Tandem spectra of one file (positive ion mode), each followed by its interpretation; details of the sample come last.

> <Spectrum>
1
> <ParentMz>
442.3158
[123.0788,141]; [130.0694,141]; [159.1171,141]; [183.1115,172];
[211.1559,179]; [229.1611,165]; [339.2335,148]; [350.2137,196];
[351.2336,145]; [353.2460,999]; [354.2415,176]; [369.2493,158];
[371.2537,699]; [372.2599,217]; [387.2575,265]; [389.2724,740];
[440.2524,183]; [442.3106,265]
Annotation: Ion formula probably C24H44NO6+. Some main peaks are unassigned, so the spectrum may be mixed. tR 261 s.

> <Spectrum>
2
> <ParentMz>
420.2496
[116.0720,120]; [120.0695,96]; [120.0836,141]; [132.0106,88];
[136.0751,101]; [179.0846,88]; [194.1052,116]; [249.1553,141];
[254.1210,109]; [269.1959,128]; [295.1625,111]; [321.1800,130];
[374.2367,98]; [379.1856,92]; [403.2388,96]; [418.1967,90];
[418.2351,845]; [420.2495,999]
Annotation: Ion formula probably C22H34N3O5+. This scan alone may not settle the call. tR 217 s.

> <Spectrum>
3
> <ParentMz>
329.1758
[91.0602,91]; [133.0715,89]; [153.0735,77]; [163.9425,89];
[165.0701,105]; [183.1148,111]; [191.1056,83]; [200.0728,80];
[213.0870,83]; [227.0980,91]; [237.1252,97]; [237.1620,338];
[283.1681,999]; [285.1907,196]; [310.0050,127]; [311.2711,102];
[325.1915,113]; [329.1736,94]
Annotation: Ion formula C20H25O4+; adduct and structure open. This scan alone may not settle the call. Estimated probability 0.91. tR 297 s.
Peak formulas, by exact mass: 329.1736 = precursor; 283.1681 = C19H23O2+ (CH2O2 lost); 237.1620 = C18H21+ (C2H4O4 lost); 191.1056 = C12H15O2+; 165.0701 = C13H9+

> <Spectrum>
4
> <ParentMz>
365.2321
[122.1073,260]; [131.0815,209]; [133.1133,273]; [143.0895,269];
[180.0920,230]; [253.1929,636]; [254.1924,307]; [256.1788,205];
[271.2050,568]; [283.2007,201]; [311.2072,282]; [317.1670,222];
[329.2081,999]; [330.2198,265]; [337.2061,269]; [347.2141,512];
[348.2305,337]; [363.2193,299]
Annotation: Ion formula probably C21H33O5+. Some main peaks are unassigned, so the spectrum may be mixed. tR 227 s.

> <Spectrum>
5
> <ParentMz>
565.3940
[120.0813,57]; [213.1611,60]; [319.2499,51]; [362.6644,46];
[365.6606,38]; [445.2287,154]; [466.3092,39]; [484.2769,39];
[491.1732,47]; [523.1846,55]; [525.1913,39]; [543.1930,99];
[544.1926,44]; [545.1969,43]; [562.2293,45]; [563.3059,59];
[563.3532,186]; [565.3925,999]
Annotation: Fragments with one fitting formula: 120.0813 C8H10N+. Often a marker: 120.0813 (phenylalanine immonium); isomers are possible. Formula: undetermined. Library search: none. tR 274 s.

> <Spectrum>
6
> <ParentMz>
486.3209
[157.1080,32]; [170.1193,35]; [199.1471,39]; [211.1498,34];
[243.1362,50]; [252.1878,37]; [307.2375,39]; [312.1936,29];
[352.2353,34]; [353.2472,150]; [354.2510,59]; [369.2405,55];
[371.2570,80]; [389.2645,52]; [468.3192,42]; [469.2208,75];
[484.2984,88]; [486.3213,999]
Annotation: Ion formula probably C29H44NO5+. tR 273 s.

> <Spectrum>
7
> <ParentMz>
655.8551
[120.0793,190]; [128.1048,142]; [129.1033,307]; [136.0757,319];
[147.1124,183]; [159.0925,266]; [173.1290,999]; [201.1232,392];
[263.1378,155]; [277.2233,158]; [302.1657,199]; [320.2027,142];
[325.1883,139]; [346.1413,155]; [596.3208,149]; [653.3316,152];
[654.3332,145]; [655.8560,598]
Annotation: Fragments with one fitting formula: 147.1124 C6H15N2O2+, 136.0757 C8H10NO+. Often a marker: 136.0757 (tyrosine immonium); isomers are possible. Formula: undetermined. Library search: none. tR 235 s.

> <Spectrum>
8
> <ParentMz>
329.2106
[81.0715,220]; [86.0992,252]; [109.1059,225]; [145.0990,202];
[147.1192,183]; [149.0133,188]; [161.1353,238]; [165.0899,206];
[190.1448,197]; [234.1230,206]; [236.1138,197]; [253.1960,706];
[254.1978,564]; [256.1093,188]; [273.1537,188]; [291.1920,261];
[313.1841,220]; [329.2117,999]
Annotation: Ion formula probably C21H29O3+. Some main peaks are unassigned, so the spectrum may be mixed. tR 226 s.

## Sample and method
Species: Mus musculus
Acquired on: maXis
Preparation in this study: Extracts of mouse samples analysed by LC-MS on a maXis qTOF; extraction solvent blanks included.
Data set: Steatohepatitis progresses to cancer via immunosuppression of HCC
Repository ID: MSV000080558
